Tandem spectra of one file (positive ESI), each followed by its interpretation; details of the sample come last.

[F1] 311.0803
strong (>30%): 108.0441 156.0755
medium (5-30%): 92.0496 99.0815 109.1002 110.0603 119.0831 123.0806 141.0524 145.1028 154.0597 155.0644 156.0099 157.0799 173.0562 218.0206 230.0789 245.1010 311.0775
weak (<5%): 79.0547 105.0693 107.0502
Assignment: [M+H]+ of C12H14N4O4S, probably Sulfadimethoxine, COc1cc(NS(=O)(=O)c2ccc(N)cc2)nc(OC)n1. Likely class: Benzene and substituted derivatives. Confidence 0.76. RT 4.4 min.
Chance of each structure for C12H14N4O4S [M+H]+: Sulfadimethoxine, COc1cc(NS(=O)(=O)c2ccc(N)cc2)nc(OC)n1 (76%); sulphamoprine, COc1cc(OC)nc(NS(=O)(=O)c2ccc(N)cc2)n1 (9%); Sulfadoxine, COc1ncnc(NS(=O)(=O)c2ccc(N)cc2)c1OC (5%); not listed (10%)

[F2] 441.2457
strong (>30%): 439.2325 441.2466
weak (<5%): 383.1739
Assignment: The ion is C21H38NaO8+. This scan alone may not settle the call. RT 4.4 min.

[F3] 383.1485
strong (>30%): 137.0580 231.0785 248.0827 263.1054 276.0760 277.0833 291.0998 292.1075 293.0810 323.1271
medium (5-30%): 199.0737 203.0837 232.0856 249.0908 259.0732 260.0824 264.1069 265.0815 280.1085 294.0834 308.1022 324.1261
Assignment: Neutral losses: C2H4O2 to 323.1271, C6H12O6 to 203.0837. Likely formula C22H22O6 ([M+H]+, ion C22H23O6+). Confidence 0.78. RT 5.1 min.
Chance of each structure: COc1cc(-c2c(C)c(COC(C)=O)cc3cc(OC)c(O)cc23)ccc1O as [M+H]+ (in silico) (7%); COc1cc(C2Oc3c(OC)cc(C=CCO)cc3C2COC(C)=O)ccc1O as [M+H-H2O]+ (in silico) (3%); not listed (90%)

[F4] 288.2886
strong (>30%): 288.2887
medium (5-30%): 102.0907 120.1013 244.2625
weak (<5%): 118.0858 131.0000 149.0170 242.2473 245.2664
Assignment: [M]+ of C17H38NO2; a weak lead is dodecyl-bis(2-hydroxyethyl)-methylazanium, CCCCCCCCCCCC[N+](C)(CCO)CCO or something close to it. Likely class: Organonitrogen compounds. Confidence 0.53. RT 5.8 min.
Chance of each structure for C17H38NO2 [M]+: dodecyl-bis(2-hydroxyethyl)-methylazanium, CCCCCCCCCCCC[N+](C)(CCO)CCO (53%); not listed (47%)

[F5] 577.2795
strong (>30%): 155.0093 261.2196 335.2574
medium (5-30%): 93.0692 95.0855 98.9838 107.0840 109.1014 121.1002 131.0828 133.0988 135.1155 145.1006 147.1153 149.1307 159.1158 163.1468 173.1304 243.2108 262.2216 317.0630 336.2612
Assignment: Tentative composition C27H46O11P+. Confidence 0.78. RT 6.2 min.

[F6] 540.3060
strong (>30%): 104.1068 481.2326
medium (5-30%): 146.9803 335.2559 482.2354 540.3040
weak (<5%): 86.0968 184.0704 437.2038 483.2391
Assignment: Neutral losses: C3H9N to 481.2326. Likely formula C26H48NO7P ([M+Na]+, ion C26H48NNaO7P+). Likely class: Glycerophospholipids. Confidence 0.97. RT 6.5 min.

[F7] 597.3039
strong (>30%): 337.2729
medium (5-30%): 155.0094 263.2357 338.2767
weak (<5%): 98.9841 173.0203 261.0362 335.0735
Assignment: Tentatively the lipid LPI 18:2 (C27H49O12P, [M+H]+). Confidence 0.67. RT 6.5 min.

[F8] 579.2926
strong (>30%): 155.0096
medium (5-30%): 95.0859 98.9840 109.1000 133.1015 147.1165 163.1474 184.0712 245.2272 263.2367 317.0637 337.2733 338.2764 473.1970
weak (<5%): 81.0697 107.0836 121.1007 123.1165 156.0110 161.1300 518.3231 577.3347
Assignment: Tentative composition C27H48O11P+. Likely class: Glycerophospholipids. Confidence 0.80. RT 6.5 min.

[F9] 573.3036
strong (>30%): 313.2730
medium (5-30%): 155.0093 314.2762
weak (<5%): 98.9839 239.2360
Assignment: Main product ions: 313.2730 C19H37O3+, 155.0093 C3H8O5P+. Probably LPI 16:0, C25H49O12P, as [M+H]+. Confidence 0.90. RT 6.7 min.

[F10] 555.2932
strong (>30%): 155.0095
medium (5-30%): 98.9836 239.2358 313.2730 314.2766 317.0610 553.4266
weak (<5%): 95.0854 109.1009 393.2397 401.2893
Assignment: Probably LPI 16:0, C25H49O12P, as [M+H-H2O]+. Confidence 0.74. RT 6.7 min.

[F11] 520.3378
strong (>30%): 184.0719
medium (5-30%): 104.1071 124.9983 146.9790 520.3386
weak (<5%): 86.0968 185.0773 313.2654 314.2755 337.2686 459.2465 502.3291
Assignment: Likely formula C26H50NO7P ([M+H]+, ion C26H51NO7P+). Likely class: Glycerophospholipids. Confidence 0.97. RT 6.9 min.

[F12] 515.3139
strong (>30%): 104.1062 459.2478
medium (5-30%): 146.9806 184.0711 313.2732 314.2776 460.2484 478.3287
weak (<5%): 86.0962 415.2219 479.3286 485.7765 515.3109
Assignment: Neutral losses: C4H8 to 459.2478. By mass alone: 104.1062 C5H14NO+. Possible markers: 104.1062 (choline). RT 7.0 min.

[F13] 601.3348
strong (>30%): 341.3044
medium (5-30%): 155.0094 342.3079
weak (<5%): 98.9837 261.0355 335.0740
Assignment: Probably LPI 18:0, C27H53O12P, as [M+H]+. Confidence 0.78. RT 7.3 min.

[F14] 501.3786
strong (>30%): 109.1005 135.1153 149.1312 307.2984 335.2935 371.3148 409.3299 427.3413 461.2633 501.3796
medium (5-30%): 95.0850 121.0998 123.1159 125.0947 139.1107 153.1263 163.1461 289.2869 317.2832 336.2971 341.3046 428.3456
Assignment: By mass alone: 149.1312 C11H17+, 123.1159 C9H15+, 109.1005 C8H13+, 95.0850 C7H11+. RT 7.6 min.

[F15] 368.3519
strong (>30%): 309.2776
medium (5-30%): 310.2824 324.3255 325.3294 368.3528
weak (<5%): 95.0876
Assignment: Neutral losses: C3H9N to 309.2776. Peaks explained: 324.3255 C21H42NO+, 309.2776 C20H37O2+. Likely formula C23H46NO2 ([M]+, ion C23H46NO2+). Confidence 0.82. RT 7.9 min.

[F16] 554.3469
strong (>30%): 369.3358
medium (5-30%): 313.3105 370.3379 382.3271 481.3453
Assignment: Peaks explained: 382.3271 C23H44NO3+, 369.3358 C23H45O3+, 313.3105 C20H41O2+. Tentative composition C26H53NO9P+. Likely class: Glycerophospholipids. Confidence 0.78. RT 8.0 min.

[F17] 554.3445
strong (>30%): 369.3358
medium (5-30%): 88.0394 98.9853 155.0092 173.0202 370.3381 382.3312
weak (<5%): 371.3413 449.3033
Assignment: Probably LPS 20:0, C26H52NO9P, as [M+H]+. Confidence 0.78. RT 8.1 min.

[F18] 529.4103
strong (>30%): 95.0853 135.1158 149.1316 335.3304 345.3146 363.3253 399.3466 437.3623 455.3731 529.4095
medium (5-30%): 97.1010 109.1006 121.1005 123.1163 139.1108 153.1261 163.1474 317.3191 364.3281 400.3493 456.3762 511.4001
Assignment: Neutral losses: H2O to 511.4001. Tentative composition C30H57O7+. Confidence 0.56. RT 8.2 min.

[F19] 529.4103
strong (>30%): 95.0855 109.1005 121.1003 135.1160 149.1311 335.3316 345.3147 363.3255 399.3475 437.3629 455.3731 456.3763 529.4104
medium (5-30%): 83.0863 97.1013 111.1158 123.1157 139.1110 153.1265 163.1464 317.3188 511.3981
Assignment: Neutral losses: H2O to 511.3981. Tentative composition C30H57O7+. Confidence 0.56. RT 8.2 min.

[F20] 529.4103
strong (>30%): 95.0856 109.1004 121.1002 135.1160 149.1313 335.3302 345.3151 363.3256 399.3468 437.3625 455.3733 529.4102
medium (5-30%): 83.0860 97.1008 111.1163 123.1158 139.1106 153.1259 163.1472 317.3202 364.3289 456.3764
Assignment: Peaks explained: 455.3733 C27H51O5+, 437.3625 C27H49O4+, 399.3468 C24H47O4+, 363.3256 C24H43O2+. Tentative composition C30H57O7+. Confidence 0.56. RT 8.4 min.

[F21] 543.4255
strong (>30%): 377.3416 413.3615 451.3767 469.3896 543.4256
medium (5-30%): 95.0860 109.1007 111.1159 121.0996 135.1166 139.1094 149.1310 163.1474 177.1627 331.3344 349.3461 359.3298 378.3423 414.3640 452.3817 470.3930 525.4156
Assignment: Tentative composition C31H59O7+. Another ion of the same compound would help confirm this. Confidence 0.88. RT 8.7 min.

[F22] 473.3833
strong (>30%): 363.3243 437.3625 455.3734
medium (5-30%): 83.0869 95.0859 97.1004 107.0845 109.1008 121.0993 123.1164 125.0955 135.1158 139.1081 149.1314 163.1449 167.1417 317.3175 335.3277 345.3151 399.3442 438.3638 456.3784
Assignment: Neutral losses: 2 H2O to 437.3625. Fragments: 455.3734 C27H51O5+, 437.3625 C27H49O4+. Tentatively the lipid MG 24:1;O2 (C27H52O6, [M+H]+). Confidence 0.52. RT 8.8 min.

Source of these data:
Source given for the study: food metagenome
Mass spectrometer: maXis
Preparation in this study: Food samples extracted following Global FoodOmics protocol; analysed by untargeted LC-MS/MS on a maXis qTOF instrument; injection volume and dilution vary.
Run details: method: dilution 1x; material: chia seed black organic superfood
Project: GFOP - subsets - Qemistree
